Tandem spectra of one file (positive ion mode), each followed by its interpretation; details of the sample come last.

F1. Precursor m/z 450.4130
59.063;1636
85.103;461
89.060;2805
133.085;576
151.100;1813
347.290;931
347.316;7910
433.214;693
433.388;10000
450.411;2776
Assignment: Losses from the precursor: NH3 to 433.388. By mass alone: 89.060 C4H9O2+. Possible markers: 89.060 (polyethylene glycol unit). Formula: undetermined. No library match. Retention time: 231 s.

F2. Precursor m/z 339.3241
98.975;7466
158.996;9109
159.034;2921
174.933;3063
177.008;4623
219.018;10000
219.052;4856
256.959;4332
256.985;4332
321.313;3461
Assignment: Losses from the precursor: H2O to 321.313. Formula: undetermined. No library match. Retention time: 236 s.

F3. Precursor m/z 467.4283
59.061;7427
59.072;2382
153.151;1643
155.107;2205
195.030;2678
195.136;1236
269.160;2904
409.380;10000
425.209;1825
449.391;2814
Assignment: By mass alone: 59.061 C2H7N2+. Formula: undetermined. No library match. Retention time: 236 s.

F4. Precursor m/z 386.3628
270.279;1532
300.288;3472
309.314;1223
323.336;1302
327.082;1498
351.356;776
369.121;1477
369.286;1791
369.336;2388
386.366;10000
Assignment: Best ion formula, uncertain: C23H48NO3+. Retention time: 238 s.

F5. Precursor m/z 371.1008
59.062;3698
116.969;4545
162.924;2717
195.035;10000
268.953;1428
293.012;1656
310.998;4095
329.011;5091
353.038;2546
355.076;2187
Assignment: Reads as siloxane background ion. This scan alone may not settle the call. Retention time: 241 s.

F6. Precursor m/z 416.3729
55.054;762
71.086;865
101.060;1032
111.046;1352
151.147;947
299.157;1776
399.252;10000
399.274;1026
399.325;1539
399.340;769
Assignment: By mass alone: 71.086 C5H11+, 55.054 C4H7+. Formula: undetermined. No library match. Retention time: 241 s.

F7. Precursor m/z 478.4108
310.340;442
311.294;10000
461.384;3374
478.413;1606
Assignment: Losses from the precursor: NH3 to 461.384. Formula: undetermined. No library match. Retention time: 241 s.

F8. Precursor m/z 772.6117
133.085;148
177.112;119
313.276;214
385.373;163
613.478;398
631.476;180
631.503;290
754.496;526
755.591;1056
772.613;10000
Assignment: Losses from the precursor: NH3 to 755.591. Formula: undetermined. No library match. Retention time: 244 s.

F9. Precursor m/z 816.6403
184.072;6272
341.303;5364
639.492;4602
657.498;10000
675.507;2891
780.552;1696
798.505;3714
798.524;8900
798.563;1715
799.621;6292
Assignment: Losses from the precursor: NH3 to 799.621. Formula: undetermined. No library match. Retention time: 244 s.

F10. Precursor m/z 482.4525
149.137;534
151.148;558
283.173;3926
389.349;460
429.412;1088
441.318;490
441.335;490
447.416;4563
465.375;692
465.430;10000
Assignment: Losses from the precursor: NH3 to 465.430, H2O + NH3 to 447.416. Formula: undetermined. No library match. Retention time: 246 s.

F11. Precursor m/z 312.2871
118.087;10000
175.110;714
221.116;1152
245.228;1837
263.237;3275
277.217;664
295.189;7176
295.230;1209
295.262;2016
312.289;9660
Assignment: Best ion formula, uncertain: C19H38NO2+. Retention time: 255 s.
Assigned peaks: 118.087 C5H12NO2+; 245.228 C18H29+; 263.237 C18H31O+; 295.262 C19H35O2+; 312.289 precursor

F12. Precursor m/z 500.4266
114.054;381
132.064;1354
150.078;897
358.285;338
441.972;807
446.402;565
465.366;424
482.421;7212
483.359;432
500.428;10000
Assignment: Candidate ion formulas, none certain: C29H58NO5+ (score 0.22, explains 43%). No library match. Retention time: 259 s.

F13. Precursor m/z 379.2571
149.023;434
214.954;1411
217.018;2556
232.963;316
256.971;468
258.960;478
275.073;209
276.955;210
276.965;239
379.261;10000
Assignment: Best ion formula, uncertain: C24H36NaO2+. This ion alone may not settle the call. Retention time: 261 s.

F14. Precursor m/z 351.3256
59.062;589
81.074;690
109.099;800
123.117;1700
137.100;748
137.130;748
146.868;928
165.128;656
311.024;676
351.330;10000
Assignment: By mass alone: 123.117 C9H15+. Formula: undetermined. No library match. Retention time: 263 s.

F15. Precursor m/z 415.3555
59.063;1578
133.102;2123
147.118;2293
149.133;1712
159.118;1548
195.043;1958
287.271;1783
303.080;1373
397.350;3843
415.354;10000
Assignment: C28H47O2+; most likely C28H46O2 as [M+H]+. No structure assigned. Retention time: 264 s.

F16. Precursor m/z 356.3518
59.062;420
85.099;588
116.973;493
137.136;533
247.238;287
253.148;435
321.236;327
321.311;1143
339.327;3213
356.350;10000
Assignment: Ion formula C22H46NO2+; adduct and structure open. Retention time: 266 s.

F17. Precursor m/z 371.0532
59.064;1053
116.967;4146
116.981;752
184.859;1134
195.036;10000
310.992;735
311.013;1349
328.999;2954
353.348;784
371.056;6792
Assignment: Reads as metal adduct ion. This scan alone may not settle the call. Retention time: 267 s.

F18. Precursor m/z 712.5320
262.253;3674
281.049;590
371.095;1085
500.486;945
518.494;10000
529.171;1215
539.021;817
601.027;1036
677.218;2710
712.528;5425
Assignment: Candidate ion formulas, none certain: C40H74NO9+ (score 0.18, explains 53%). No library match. Retention time: 268 s.

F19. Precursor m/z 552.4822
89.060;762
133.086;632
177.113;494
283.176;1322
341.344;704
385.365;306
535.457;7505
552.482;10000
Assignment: [M+NH4]+ of C30H62O7; a weak lead is CCCCCCCCCCCCCCCCCCOCCOCCOCCOCCOCCOCCO or something close to it. Retention time: 270 s.
Candidates for C30H62O7 [M+NH4]+, with the chance of each: CCCCCCCCCCCCCCCCCCOCCOCCOCCOCCOCCOCCO, p=63%; not listed, p=37%
Assigned peaks: 283.176 C12H27O7+; 535.457 C30H63O7+; 552.482 precursor

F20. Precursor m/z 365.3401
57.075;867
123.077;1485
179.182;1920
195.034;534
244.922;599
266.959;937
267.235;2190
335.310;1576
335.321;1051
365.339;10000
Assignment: Best ion formula, uncertain: C24H45O2+. This scan alone may not settle the call. Retention time: 274 s.

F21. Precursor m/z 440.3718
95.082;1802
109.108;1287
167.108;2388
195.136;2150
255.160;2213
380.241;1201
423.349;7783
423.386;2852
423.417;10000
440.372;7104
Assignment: Losses from the precursor: NH3 to 423.349. By mass alone: 167.108 C10H15O2+. Formula: undetermined. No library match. Retention time: 275 s.

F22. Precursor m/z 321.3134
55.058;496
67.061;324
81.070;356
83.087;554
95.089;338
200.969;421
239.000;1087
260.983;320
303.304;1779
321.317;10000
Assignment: Best ion formula, uncertain: C22H41O+. Retention time: 276 s.

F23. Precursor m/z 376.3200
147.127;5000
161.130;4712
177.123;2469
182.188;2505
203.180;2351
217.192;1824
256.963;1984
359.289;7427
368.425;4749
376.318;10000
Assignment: Formula: undetermined. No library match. Retention time: 286 s.

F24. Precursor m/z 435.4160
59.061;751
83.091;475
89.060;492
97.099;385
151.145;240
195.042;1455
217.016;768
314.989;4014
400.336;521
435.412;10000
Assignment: By mass alone: 89.060 C4H9O2+, 59.061 C2H7N2+. Formula: undetermined. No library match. Retention time: 287 s.

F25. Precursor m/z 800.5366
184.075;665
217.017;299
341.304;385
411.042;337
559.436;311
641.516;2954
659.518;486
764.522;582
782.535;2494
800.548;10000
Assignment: Best ion formula, uncertain: C43H79NO10P+. Retention time: 287 s.
Assigned peaks: 341.304 C21H41O3+; 559.436 C35H59O5+; 659.518 C41H72O4P+; 764.522 C43H75NO8P+; 782.535 C43H77NO9P+; 800.548 precursor

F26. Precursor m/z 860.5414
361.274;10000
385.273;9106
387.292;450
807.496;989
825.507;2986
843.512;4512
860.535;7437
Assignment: Losses from the precursor: H2O + NH3 to 825.507. Formula: undetermined. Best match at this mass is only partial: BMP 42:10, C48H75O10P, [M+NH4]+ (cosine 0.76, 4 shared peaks). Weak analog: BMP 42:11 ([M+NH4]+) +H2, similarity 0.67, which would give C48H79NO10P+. Retention time: 288 s.

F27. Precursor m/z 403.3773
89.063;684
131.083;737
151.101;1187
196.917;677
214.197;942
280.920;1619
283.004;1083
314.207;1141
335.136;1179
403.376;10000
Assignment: Ion formula C24H51O4+; adduct and structure open. This ion alone may not settle the call. Retention time: 289 s.

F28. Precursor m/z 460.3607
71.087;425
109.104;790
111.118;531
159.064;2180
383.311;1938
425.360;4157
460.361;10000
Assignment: Best ion formula, uncertain: C25H50NO6+. Retention time: 289 s.

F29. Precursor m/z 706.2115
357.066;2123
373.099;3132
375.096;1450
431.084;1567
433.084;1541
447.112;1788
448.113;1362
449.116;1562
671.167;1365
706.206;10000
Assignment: Candidate ion formulas, none certain: C36H36NO14+ (score 0.14, explains 100%). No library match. Retention time: 293 s.

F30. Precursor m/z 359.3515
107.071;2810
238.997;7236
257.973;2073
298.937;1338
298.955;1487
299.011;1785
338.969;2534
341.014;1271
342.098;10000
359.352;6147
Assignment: Best ion formula, uncertain: C22H47O3+. This ion alone may not settle the call. Much of the strong signal is not assigned to this ion. Retention time: 295 s.

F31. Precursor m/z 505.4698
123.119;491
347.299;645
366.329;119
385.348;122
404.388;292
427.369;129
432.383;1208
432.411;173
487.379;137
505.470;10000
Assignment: Best ion formula, uncertain: C32H61N2O2+. This scan alone may not settle the call. Retention time: 295 s.
Candidates for C32H60N2O2 [M+H]+, with the chance of each: CC(C)(C)NC1(CCCCCNC(=O)CCCCC2C(=O)C2C(C)(C)C)CCCCCCCCCC1, p=16%; not listed, p=84%
Assigned peaks: 404.388 C27H50NO+; 432.383 C28H50NO2+; 432.411 C28H52N2O+•; 505.470 precursor

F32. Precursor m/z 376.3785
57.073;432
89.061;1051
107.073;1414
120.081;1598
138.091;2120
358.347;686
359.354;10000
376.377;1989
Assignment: [M+NH4]+ of C22H46O3; a weak lead is 2-(2-octadecoxyethoxy)ethanol, CCCCCCCCCCCCCCCCCCOCCOCCO or something close to it. Retention time: 297 s.
Candidates for C22H46O3 [M+NH4]+, with the chance of each: 2-(2-octadecoxyethoxy)ethanol, CCCCCCCCCCCCCCCCCCOCCOCCO, p=55%; not listed, p=45%
Assigned peaks: 359.354 C22H47O3+; 376.377 precursor

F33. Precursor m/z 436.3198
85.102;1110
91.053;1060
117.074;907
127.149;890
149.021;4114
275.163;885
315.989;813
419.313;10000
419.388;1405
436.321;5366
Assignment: By mass alone: 127.149 C9H19+, 85.102 C6H13+. Formula: undetermined. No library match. Retention time: 297 s.

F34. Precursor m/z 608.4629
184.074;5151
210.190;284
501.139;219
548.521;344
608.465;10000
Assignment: Likely the lipid PC O-24:0 (C32H66NO7P, [M+H]+). Retention time: 298 s.
Assigned peaks: 184.074 C5H15NO4P+; 608.465 precursor

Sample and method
Organism or sample type: Mus musculus
Genotype: db/db diabetic
Method: positive ion mode
Material: Kidney
Health: diabetic
Title: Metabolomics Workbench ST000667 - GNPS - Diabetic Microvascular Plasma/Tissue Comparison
